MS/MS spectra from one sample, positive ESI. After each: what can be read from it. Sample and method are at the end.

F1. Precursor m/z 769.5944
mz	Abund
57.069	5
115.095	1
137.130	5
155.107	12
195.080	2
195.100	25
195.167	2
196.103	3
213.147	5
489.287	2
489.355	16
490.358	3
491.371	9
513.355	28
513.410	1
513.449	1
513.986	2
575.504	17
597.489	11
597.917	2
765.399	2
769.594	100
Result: Best ion formula, uncertain: C46H82NaO7+. Elutes at 18.2 min.
Fragment ions: 57.069 = C4H9+; 155.107 = C9H15O2+; 195.080 = C14H11O+; 195.100 = C11H15O3+; 213.147 = C12H21O3+; 513.355 = C30H50NaO5+; 513.410 = C28H58NaO6+; 513.449 = C31H61O5+; 575.504 = C37H67O4+; 597.489 = C39H65O4+; 769.594 = C46H82NaO7+ precursor

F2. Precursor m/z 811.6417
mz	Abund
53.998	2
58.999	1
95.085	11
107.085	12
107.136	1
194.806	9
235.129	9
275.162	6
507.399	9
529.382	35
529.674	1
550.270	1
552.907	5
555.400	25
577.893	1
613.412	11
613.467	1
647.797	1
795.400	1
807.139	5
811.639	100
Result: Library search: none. No formula scored well. Fragments with one fitting formula: 107.085 C8H11+, 95.085 C7H11+. Elutes at 18.2 min.

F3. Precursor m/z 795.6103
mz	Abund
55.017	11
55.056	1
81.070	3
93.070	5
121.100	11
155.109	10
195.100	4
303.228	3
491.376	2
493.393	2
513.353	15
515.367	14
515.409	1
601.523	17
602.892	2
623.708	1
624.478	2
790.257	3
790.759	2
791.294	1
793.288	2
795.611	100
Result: Best ion formula, uncertain: C48H84NaO7+. A better scan would help confirm this. Confidence 0.89. Elutes at 18.2 min.
Fragment ions: 81.070 = C6H9+; 93.070 = C7H9+; 121.100 = C9H13+; 195.100 = C9H16NaO3+; 303.228 = C18H32NaO2+; 513.353 = C30H50NaO5+; 515.367 = C30H52NaO5+; 515.409 = C33H55O4+; 795.611 = C48H84NaO7+ precursor

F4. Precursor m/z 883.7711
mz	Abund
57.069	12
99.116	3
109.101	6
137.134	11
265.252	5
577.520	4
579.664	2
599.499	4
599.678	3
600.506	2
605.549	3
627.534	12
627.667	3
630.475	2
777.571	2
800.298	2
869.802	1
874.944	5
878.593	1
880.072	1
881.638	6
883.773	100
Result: Best ion formula, uncertain: C57H103O6+. Elutes at 18.8 min.
Fragment ions: 57.069 = C4H9+; 99.116 = C7H15+; 109.101 = C8H13+; 265.252 = C18H33O+; 577.520 = C37H69O4+; 599.499 = C39H67O4+; 605.549 = C39H73O4+; 627.534 = C41H71O4+; 883.773 = C57H103O6+ precursor

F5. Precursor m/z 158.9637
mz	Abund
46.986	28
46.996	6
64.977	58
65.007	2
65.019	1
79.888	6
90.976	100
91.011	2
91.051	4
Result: Reads as inorganic or metal-containing ion. Confidence 0.80. Elutes at 18.8 min.

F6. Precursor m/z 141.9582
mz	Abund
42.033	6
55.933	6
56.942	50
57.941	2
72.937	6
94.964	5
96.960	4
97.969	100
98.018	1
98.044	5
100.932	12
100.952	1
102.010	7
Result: Reads as inorganic or metal-containing ion. Confidence 0.80. Elutes at 19.7 min.

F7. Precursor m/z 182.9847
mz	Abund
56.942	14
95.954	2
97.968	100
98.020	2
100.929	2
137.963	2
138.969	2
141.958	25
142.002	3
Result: Reads as iron adduct ion (FeC5H7N2O2+). Confidence 0.81. Elutes at 19.9 min.

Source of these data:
Organism or sample type: Aspergillus section Flavi
Mass spectrometer: Agilent Quadrupole Time-of-Flight LC/MS
Medium: Czapek yeast agar (CYA)
Extract: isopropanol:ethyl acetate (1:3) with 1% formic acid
Material: agar culture plugs
Time: 7 days
Study: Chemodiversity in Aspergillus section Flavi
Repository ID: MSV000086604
